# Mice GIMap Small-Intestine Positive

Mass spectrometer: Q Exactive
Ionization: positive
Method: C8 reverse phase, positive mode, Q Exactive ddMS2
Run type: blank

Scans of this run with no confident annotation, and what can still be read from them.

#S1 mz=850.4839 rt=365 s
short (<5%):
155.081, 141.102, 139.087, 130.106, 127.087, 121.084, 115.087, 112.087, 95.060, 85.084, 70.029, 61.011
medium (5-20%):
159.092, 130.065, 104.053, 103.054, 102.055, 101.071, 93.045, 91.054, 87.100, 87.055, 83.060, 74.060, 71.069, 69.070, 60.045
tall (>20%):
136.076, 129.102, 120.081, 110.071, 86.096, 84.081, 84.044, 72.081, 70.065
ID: Low-mass fragments fit 159.092 C10H11N2+, 136.076 C8H10NO+, 130.065 C9H8N+, 129.102 C6H13N2O+, 120.081 C8H10N+, 110.071 C5H8N3+, 103.054 C8H7+, 102.055 C4H8NO2+, 101.071 C4H9N2O+, 93.045 C5H5N2+, 91.054 C7H7+, 87.055 C3H7N2O+, 86.096 C5H12N+, 84.081 C5H10N+, 84.044 C4H6NO+, 83.060 C4H7N2+, 74.060 C3H8NO+, 72.081 C4H10N+, 70.065 C4H8N+, 69.070 C5H9+, 60.045 C2H6NO+. Often a marker: 136.076 (tyrosine immonium), 120.081 (phenylalanine immonium), 110.071 (histidine immonium); isomers are possible.

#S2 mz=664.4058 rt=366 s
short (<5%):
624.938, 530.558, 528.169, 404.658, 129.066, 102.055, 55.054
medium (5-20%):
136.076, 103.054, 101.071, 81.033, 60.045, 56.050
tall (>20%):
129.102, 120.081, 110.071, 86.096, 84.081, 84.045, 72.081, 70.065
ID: Low-mass fragments fit 136.076 C8H10NO+, 129.102 C6H13N2O+, 120.081 C8H10N+, 110.071 C5H8N3+, 103.054 C8H7+, 101.071 C4H9N2O+, 86.096 C5H12N+, 84.081 C5H10N+, 84.045 C4H6NO+, 81.033 C5H5O+, 72.081 C4H10N+, 70.065 C4H8N+, 60.045 C2H6NO+, 56.050 C3H6N+. Often a marker: 120.081 (phenylalanine immonium), 110.071 (histidine immonium), 86.096 (leucine or isoleucine immonium); isomers are possible.

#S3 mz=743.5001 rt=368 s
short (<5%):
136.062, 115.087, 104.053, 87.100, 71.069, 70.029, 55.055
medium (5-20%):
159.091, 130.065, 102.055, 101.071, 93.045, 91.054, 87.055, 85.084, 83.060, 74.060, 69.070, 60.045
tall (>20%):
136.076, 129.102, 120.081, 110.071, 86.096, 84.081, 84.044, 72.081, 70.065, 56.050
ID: Low-mass fragments fit 159.091 C10H11N2+, 136.076 C8H10NO+, 130.065 C9H8N+, 129.102 C6H13N2O+, 120.081 C8H10N+, 110.071 C5H8N3+, 102.055 C4H8NO2+, 101.071 C4H9N2O+, 93.045 C5H5N2+, 91.054 C7H7+, 87.055 C3H7N2O+, 86.096 C5H12N+, 84.081 C5H10N+, 84.044 C4H6NO+, 83.060 C4H7N2+, 74.060 C3H8NO+, 72.081 C4H10N+, 70.065 C4H8N+, 69.070 C5H9+, 60.045 C2H6NO+, 56.050 C3H6N+. Often a marker: 136.076 (tyrosine immonium), 120.081 (phenylalanine immonium), 110.071 (histidine immonium); isomers are possible. Formula candidates: C46H67N2O6+ (91% of fragment height).

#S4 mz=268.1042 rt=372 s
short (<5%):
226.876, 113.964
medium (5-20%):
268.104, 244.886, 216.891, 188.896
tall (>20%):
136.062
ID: Likely Adenosine, Nc1ncnc2c1ncn2C1OC(CO)C(O)C1O or a close isomer (C10H13N5O4, [M+H]+). Likely class: Purine nucleosides.
Candidates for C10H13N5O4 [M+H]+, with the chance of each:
  Adenosine, Nc1ncnc2c1ncn2C1OC(CO)C(O)C1O (31%)
  not listed (69%)
Peaks:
  136.062 C5H6N5+
  268.104 C10H14N5O4+ precursor

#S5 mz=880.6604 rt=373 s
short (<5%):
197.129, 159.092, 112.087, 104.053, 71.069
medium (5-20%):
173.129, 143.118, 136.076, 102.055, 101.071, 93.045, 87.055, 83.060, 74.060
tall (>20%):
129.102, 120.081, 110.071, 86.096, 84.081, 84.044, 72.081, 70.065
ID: Low-mass fragments fit 173.129 C8H17N2O2+, 143.118 C7H15N2O+, 136.076 C8H10NO+, 129.102 C6H13N2O+, 120.081 C8H10N+, 110.071 C5H8N3+, 102.055 C4H8NO2+, 101.071 C4H9N2O+, 93.045 C5H5N2+, 87.055 C3H7N2O+, 86.096 C5H12N+, 84.081 C5H10N+, 84.044 C4H6NO+, 83.060 C4H7N2+, 74.060 C3H8NO+, 72.081 C4H10N+, 70.065 C4H8N+. Often a marker: 120.081 (phenylalanine immonium), 110.071 (histidine immonium), 86.096 (leucine or isoleucine immonium); isomers are possible.

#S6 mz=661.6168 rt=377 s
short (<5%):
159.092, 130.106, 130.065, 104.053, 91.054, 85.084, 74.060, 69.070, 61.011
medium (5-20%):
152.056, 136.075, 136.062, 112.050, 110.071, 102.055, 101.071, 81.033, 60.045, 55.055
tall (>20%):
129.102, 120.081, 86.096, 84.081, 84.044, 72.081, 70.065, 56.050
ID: Low-mass fragments fit 136.075 C8H10NO+, 136.062 C5H6N5+, 129.102 C6H13N2O+, 120.081 C8H10N+, 112.050 C4H6N3O+, 110.071 C5H8N3+, 102.055 C4H8NO2+, 101.071 C4H9N2O+, 86.096 C5H12N+, 84.081 C5H10N+, 84.044 C4H6NO+, 81.033 C5H5O+, 72.081 C4H10N+, 70.065 C4H8N+, 60.045 C2H6NO+, 56.050 C3H6N+, 55.055 C4H7+. Often a marker: 120.081 (phenylalanine immonium), 86.096 (leucine or isoleucine immonium), 84.081 (lysine or pipecolate immonium); isomers are possible.
